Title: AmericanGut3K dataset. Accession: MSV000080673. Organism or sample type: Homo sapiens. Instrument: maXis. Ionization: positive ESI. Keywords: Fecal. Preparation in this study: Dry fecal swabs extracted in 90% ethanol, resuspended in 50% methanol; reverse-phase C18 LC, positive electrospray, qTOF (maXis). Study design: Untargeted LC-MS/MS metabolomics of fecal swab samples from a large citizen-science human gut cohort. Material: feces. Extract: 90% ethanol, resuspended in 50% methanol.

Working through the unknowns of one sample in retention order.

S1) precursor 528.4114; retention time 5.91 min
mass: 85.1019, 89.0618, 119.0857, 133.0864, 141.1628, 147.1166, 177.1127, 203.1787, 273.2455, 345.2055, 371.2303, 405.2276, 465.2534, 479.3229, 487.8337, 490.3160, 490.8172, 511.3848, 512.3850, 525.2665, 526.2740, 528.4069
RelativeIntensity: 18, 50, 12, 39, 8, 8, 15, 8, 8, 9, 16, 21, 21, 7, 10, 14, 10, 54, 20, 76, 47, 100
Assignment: Ion C26H58NO9+, likely [M+NH4]+ of C26H54O9; structure open.

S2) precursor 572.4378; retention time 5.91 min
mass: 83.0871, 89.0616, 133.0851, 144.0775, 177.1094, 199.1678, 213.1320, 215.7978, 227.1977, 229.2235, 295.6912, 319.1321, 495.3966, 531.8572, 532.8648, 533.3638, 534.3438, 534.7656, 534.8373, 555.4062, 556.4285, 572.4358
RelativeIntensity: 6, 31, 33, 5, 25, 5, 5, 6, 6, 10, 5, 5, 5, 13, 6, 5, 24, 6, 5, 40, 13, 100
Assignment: Tentative composition C28H62NO10+.

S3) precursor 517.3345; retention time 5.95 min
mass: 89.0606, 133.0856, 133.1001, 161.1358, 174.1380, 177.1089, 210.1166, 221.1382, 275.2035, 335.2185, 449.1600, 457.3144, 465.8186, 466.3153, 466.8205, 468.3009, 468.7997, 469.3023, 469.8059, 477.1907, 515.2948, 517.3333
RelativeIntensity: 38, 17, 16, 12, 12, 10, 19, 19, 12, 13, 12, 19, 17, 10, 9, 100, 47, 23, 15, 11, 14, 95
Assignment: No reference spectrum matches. No confident formula. Neutral losses: C2H4O2 to 457.3144.

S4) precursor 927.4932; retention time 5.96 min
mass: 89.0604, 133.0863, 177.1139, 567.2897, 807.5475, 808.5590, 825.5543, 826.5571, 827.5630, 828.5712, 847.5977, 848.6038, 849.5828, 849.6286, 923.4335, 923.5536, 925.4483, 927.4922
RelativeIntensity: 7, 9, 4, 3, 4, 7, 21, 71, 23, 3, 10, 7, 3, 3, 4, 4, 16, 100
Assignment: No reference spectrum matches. No confident formula. By mass alone: 89.0604 C4H9O2+.

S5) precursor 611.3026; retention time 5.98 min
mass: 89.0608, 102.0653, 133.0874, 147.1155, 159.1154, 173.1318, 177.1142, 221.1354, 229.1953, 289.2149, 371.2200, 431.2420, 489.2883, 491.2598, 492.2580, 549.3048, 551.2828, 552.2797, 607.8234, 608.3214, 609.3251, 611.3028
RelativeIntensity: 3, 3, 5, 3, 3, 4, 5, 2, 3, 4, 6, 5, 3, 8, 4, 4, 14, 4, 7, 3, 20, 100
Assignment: Ion C29H48NaO12+, likely [M+Na]+ of C29H48O12; structure open. This scan alone may not settle the call. (p = 0.79).
Fragment ions: m/z 147.1155 C11H15+; m/z 173.1318 C13H17+; m/z 229.1953 C17H25+; m/z 371.2200 C21H32NaO4+; m/z 431.2420 C23H36NaO6+; m/z 489.2883 C21H45O12+; m/z 492.2580 C23H40O11+•; m/z 549.3048 C28H46NaO9+; m/z 611.3028 C29H48NaO12+ (precursor)

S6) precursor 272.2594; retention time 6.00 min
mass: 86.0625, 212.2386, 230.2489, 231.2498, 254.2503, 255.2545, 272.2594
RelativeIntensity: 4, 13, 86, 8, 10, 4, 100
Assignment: The ion is C16H34NO2+. This scan alone may not settle the call. (p = 0.97).
Fragment ions: m/z 230.2489 C14H32NO+; m/z 272.2594 C16H34NO2+ (precursor)

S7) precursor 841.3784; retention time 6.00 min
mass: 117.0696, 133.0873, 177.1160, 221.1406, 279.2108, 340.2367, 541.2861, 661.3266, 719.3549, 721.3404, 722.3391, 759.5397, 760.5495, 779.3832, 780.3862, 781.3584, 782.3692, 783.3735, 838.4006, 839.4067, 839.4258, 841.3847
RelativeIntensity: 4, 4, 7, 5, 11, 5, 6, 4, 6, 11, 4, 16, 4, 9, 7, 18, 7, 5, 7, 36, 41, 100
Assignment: Tentative composition C39H62NaO18+. Another ion of the same compound would help confirm this.

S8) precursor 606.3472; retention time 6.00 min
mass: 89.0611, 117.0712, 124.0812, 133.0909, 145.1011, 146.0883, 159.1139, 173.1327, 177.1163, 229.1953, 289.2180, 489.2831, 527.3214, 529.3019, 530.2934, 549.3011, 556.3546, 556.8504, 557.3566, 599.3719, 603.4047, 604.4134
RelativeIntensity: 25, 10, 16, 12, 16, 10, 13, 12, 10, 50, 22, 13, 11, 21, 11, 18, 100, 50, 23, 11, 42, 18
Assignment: Tentative composition C29H52NO12+. This scan alone may not settle the call. Some main peaks are unassigned, so the spectrum may be mixed.

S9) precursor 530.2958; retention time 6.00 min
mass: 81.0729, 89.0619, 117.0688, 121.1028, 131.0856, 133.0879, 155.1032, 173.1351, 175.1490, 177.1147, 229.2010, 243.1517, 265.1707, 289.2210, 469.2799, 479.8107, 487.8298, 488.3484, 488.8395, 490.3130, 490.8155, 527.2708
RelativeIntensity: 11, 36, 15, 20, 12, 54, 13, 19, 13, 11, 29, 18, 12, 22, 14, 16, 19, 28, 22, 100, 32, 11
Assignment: Tentative composition C26H44NO10+. Some main peaks are unassigned, so the spectrum may be mixed.

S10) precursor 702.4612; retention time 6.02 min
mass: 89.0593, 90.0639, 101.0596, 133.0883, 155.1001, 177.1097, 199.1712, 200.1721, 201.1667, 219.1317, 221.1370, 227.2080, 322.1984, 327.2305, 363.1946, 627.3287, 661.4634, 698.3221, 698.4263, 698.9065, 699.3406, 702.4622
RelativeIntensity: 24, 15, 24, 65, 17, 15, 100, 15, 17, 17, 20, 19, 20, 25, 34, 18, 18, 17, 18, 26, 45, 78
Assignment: Tentative composition C33H68NO14+. This scan alone may not settle the call.

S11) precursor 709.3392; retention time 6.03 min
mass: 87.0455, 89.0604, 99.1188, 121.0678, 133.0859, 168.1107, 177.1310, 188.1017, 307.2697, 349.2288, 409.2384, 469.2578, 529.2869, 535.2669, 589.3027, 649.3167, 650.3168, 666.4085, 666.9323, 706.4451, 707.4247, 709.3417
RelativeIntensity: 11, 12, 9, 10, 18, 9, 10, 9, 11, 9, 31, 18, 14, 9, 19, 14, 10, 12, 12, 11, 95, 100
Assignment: Tentative composition C34H54NaO14+. This scan alone may not settle the call.

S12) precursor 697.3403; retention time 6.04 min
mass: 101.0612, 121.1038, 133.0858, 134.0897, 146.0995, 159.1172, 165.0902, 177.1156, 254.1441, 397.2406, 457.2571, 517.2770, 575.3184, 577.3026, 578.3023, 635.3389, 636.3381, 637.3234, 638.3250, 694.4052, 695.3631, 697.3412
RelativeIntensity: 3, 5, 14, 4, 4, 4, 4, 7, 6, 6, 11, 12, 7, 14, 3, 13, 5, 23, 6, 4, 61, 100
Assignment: Tentative composition C33H54NaO14+. This scan alone may not settle the call. (p = 0.80).
Fragment ions: m/z 159.1172 C12H15+; m/z 165.0902 C10H13O2+; m/z 397.2406 C18H37O9+; m/z 457.2571 C25H38NaO6+; m/z 517.2770 C27H42NaO8+; m/z 577.3026 C31H45O10+; m/z 635.3389 C32H52NaO11+; m/z 637.3234 C33H49O12+; m/z 697.3412 C33H54NaO14+ (precursor)

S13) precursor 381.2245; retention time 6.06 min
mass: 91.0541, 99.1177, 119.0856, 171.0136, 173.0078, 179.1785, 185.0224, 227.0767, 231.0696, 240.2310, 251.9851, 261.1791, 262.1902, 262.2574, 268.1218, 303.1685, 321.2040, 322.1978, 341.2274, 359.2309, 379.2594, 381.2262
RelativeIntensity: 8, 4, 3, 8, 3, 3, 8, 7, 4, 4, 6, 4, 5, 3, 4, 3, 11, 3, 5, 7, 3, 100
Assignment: Tentative composition C19H34NaO6+. This scan alone may not settle the call.

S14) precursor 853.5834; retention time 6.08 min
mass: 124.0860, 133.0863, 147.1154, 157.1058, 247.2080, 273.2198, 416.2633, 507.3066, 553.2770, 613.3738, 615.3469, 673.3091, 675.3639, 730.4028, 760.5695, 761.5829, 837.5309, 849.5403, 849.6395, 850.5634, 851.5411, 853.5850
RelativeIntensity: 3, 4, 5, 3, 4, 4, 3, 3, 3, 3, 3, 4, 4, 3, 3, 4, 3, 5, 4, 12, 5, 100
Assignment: Tentative composition C42H86NaO15+. Another ion of the same compound would help confirm this.

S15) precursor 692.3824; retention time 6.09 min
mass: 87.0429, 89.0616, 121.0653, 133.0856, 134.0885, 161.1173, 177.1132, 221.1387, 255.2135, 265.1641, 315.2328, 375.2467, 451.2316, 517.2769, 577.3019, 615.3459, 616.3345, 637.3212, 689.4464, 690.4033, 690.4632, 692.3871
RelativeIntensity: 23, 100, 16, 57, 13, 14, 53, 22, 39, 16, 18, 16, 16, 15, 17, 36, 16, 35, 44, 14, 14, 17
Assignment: Tentative composition C33H58NO14+. This scan alone may not settle the call.

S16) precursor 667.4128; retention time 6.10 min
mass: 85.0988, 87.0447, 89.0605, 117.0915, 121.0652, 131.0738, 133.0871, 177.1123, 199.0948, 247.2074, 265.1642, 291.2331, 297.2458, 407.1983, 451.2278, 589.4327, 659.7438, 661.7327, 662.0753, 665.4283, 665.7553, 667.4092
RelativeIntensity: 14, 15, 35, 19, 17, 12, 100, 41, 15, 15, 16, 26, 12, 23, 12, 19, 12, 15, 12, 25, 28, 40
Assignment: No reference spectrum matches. No confident formula. By mass alone: 121.0652 C8H9O+, 117.0915 C6H13O2+, 89.0605 C4H9O2+, 87.0447 C4H7O2+. Possible markers: 89.0605 (polyethylene glycol unit).

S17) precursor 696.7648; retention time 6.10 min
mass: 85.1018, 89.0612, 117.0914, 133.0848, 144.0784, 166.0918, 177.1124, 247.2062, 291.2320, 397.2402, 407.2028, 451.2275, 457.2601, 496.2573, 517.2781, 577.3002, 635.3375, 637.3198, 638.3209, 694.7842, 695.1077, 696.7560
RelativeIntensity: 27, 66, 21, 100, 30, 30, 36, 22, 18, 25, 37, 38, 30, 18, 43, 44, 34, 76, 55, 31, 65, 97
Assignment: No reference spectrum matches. No confident formula. By mass alone: 117.0914 C6H13O2+, 85.1018 C6H13+.

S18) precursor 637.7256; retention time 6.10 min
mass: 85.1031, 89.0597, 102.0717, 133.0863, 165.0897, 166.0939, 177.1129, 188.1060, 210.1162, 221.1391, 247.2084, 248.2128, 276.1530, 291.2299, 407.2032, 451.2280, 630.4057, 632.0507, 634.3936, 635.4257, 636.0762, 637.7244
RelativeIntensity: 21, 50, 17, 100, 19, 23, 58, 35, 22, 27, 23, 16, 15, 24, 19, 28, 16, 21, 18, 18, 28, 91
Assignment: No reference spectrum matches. No confident formula. By mass alone: 89.0597 C4H9O2+. Possible markers: 89.0597 (polyethylene glycol unit).

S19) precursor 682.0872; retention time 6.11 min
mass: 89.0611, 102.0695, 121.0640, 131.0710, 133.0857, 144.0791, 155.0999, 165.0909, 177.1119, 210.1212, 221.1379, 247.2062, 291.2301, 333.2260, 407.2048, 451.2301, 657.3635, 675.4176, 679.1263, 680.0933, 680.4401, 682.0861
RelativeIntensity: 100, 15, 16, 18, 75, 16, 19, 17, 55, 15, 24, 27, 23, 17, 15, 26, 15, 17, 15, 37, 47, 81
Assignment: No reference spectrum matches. No confident formula. By mass alone: 131.0710 C6H11O3+.

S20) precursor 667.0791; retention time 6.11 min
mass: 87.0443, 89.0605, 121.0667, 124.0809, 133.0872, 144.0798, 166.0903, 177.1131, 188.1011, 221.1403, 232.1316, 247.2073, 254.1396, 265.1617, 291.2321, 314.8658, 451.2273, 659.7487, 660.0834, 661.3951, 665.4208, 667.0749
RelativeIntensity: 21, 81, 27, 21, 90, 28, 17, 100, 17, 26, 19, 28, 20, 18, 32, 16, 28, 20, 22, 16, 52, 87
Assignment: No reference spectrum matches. No confident formula. By mass alone: 144.0798 C10H10N+, 89.0605 C4H9O2+, 87.0443 C4H7O2+. Possible markers: 89.0605 (polyethylene glycol unit).

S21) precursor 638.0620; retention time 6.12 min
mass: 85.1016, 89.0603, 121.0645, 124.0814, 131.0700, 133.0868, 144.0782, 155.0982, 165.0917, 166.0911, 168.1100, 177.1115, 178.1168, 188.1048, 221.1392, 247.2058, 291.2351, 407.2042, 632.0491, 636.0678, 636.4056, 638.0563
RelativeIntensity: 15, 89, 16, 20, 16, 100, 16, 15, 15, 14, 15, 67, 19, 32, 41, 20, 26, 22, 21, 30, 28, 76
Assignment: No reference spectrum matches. No confident formula. By mass alone: 165.0917 C10H13O2+, 89.0603 C4H9O2+, 85.1016 C6H13+. Possible markers: 89.0603 (polyethylene glycol unit).

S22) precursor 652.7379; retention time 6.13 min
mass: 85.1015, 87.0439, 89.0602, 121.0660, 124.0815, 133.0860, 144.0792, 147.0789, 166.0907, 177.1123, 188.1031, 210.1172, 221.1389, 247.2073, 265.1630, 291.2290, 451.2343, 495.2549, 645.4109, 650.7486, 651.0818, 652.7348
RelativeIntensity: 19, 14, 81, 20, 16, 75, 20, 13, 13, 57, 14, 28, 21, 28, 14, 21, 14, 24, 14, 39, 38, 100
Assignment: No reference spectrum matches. No confident formula. By mass alone: 89.0602 C4H9O2+, 87.0439 C4H7O2+, 85.1015 C6H13+. Possible markers: 89.0602 (polyethylene glycol unit).
